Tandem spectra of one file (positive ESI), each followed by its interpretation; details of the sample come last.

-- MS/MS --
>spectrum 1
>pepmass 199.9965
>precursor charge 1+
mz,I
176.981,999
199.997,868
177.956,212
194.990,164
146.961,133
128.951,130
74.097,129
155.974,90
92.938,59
Reads as inorganic or metal-containing ion. Eluted at 0.1 min.

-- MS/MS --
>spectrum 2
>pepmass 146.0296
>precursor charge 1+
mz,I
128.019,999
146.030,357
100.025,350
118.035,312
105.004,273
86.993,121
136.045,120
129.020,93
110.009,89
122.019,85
Likely magnesium adduct ion: MgC3H8NO4+. Eluted at 0.2 min.

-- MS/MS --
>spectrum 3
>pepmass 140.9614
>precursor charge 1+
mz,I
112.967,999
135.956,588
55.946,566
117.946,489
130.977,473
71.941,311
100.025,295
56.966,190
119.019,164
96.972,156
Reads as inorganic or metal-containing ion. Eluted at 0.2 min.

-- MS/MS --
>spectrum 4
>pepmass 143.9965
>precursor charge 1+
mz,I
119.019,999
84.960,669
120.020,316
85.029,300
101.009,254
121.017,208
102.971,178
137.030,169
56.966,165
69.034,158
Likely magnesium adduct ion: MgC3H6NO2S+. Eluted at 0.2 min.

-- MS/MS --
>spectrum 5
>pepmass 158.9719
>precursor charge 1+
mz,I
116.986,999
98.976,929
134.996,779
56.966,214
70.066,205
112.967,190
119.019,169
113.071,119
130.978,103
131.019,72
Reads as inorganic or metal-containing ion. Eluted at 0.2 min.

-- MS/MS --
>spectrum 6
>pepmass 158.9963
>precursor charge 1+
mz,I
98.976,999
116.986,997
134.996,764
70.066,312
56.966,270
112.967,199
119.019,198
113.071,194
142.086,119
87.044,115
Likely calcium adduct ion: CaC4H7O4+. Eluted at 0.3 min.

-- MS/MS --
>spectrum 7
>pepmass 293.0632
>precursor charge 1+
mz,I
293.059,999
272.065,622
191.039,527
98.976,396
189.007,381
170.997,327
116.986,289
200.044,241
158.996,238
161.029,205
Reads as metal adduct ion. Eluted at 0.3 min.

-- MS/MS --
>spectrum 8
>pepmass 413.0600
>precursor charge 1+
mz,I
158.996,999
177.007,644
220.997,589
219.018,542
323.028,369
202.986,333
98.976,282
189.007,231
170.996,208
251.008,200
Losses from the precursor: C6H10O5 to 251.008. Eluted at 0.3 min.

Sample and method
Mass spectrometer: Q Exactive
Run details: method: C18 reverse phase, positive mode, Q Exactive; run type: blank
Study: ONR Primary - Stool and Plasma
